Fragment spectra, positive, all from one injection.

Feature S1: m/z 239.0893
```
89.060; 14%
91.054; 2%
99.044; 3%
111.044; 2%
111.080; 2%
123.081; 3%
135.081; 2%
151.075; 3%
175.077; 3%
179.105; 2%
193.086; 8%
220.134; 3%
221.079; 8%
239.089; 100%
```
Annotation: Tentative composition C10H16NaO5+. The call may need more than this one scan. Confidence 0.61. Elutes at 1.1 min.
Peaks:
- 239.089 precursor
- 221.079 C10H14NaO4+ loss of H2O
- 151.075 C9H11O2+ loss of CH5NaO3
- 135.081 C9H11O+
- 123.081 C8H11O+
- 111.080 C7H11O+
- 111.044 C6H7O2+
- 99.044 C5H7O2+
- 91.054 C7H7+
- 89.060 C4H9O2+

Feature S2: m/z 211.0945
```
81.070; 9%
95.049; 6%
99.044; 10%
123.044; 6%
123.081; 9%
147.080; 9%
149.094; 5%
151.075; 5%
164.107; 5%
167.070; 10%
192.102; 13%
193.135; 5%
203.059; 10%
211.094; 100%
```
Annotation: Tentative composition C9H16NaO4+. The call may need more than this one scan. Elutes at 1.0 min.

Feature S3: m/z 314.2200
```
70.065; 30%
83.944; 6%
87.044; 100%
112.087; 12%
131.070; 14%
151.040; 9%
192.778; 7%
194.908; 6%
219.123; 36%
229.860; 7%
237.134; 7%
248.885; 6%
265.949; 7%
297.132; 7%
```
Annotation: Low-mass fragments fit 112.087 C5H10N3+, 87.044 C4H7O2+, 70.065 C4H8N+. Possible markers: 70.065 (proline immonium). Elutes at 1.2 min.

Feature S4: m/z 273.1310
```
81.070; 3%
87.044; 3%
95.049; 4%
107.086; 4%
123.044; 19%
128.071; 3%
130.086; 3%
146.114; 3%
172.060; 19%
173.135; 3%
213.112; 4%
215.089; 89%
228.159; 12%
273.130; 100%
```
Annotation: Likely formula C11H22O6 ([M+Na]+, ion C11H22NaO6+). This ion alone may not settle the call. Confidence 0.74. Elutes at 1.1 min.
Peaks:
- 273.130 precursor
- 215.089 C8H16NaO5+ loss of C3H6O
- 213.112 C11H17O4+ loss of H5NaO2
- 123.044 C7H7O2+
- 107.086 C8H11+
- 95.049 C6H7O+

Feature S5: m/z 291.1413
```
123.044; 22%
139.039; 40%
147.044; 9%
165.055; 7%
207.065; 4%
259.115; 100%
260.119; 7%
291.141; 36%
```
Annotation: Losses from the precursor: CH4O to 259.115. Tentative formulas, best first: C11H24NaO7+ 0.54. If right, neutral C11H24O7, [M+Na]+. Under C11H24NaO7+: assigned ions: 259.115 C10H20NaO6+, 139.039 C7H7O3+, 123.044 C7H7O2+. Elutes at 1.1 min.

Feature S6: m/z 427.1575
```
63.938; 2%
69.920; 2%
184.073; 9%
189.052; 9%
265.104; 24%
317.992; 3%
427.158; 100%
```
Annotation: Losses from the precursor: C6H10O5 to 265.104. Tentative formulas, best first: C18H28NaO10+ 0.46. Elutes at 1.1 min.

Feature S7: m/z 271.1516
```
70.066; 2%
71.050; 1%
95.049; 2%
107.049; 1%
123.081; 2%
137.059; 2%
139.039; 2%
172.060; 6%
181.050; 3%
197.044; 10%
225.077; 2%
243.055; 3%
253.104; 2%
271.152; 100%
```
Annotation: Low-mass fragments fit 71.050 C4H7O+, 70.066 C4H8N+. Possible markers: 70.066 (proline immonium). Elutes at 1.1 min.

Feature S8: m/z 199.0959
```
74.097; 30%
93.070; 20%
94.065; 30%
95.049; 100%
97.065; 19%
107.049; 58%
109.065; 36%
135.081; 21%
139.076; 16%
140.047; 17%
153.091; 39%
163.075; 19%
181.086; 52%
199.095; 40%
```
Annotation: Likely formula C10H14O4 ([M+H]+, ion C10H15O4+). This scan alone may not settle the call. Confidence 0.78. Elutes at 1.2 min.
Peaks:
- 199.095 precursor
- 181.086 C10H13O3+ loss of H2O
- 163.075 C10H11O2+ loss of 2 H2O
- 153.091 C9H13O2+ loss of CH2O2
- 140.047 C7H8O3+•
- 139.076 C8H11O2+ loss of C2H4O2
- 135.081 C9H11O+ loss of CH2O2 + H2O
- 109.065 C7H9O+ loss of C3H6O3
- 107.049 C7H7O+ loss of C3H8O3
- 97.065 C6H9O+
- 95.049 C6H7O+
- 93.070 C7H9+

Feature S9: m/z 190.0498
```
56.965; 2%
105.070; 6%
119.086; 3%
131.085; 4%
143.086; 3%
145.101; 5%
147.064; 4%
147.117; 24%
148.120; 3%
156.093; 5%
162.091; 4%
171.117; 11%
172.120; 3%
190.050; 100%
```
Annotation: Tentative composition C10H8NO3+. The call may need more than this one scan. Elutes at 1.0 min.

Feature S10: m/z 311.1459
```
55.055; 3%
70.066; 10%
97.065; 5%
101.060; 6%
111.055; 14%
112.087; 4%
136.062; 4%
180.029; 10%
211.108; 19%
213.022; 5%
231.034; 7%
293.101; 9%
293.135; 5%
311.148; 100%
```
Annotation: Tentative formulas, best first: C12H19N6O4+ 0.72. If right, neutral C12H18N6O4, [M+H]+. Under C12H19N6O4+: peaks explained: 211.108 C10H15N2O3+, 180.029 C8H6NO4+, 136.062 C5H6N5+, 112.087 C5H10N3+, 111.055 C5H7N2O+, 101.060 C5H9O2+, 97.065 C6H9O+, 70.066 C4H8N+, 55.055 C4H7+. Elutes at 1.0 min.

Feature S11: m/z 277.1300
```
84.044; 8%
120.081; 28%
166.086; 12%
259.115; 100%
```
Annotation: Low-mass fragments fit 120.081 C8H10N+, 84.044 C4H6NO+. Possible markers: 120.081 (phenylalanine immonium). Elutes at 1.1 min.

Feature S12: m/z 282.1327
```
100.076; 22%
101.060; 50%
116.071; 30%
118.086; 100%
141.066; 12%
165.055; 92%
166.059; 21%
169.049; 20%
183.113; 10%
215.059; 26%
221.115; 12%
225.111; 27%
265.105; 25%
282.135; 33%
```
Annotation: Tentative composition C14H20NO5+. Confidence 0.64. Elutes at 1.1 min.
Peaks:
- 282.135 precursor
- 169.049 C8H9O4+
- 165.055 C9H9O3+
- 118.086 C5H12NO2+
- 116.071 C5H10NO2+
- 101.060 C5H9O2+
- 100.076 C5H10NO+

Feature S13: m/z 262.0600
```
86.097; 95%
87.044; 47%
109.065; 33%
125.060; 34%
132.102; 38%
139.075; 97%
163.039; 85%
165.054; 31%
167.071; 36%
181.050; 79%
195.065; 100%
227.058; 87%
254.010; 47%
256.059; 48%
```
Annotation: Low-mass fragments fit 125.060 C7H9O2+, 109.065 C7H9O+, 87.044 C4H7O2+, 86.097 C5H12N+. Possible markers: 86.097 (leucine or isoleucine immonium). Tentative formulas, best first: C6H18NO6P2+ 0.25. Elutes at 1.1 min.

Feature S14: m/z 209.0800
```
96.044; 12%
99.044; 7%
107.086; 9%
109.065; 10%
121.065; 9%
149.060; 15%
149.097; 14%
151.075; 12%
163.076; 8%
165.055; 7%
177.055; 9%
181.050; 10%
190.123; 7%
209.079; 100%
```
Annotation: Losses from the precursor: CH4O to 177.055, CH2O2 to 163.076, C2H4O2 to 149.060. Tentative formulas, best first: C11H13O4+ 0.80. Under C11H13O4+: main product ions: 181.050 C9H9O4+, 177.055 C10H9O3+, 165.055 C9H9O3+, 163.076 C10H11O2+, 151.075 C9H11O2+, 149.060 C9H9O2+, 121.065 C8H9O+, 109.065 C7H9O+, 107.086 C8H11+, 99.044 C5H7O2+. Elutes at 1.2 min.

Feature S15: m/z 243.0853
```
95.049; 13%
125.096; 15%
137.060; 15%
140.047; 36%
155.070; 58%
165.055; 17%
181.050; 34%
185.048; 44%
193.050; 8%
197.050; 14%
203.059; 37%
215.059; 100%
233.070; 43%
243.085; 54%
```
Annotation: Low-mass fragments fit 155.070 C8H11O3+, 95.049 C6H7O+. Elutes at 1.0 min.

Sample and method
Sample origin: Homo sapiens
Mass spectrometer: Q Exactive
Preparation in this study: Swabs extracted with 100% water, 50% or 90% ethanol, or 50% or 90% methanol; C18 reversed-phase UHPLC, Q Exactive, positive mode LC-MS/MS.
Material: feces
Extract: 90% methanol
Swab type: S3
Method: C18 RP-UHPLC Q Exactive positive
Study: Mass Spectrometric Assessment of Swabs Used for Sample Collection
Keywords: Swab, metabolomics, GNPS, feces
Accession: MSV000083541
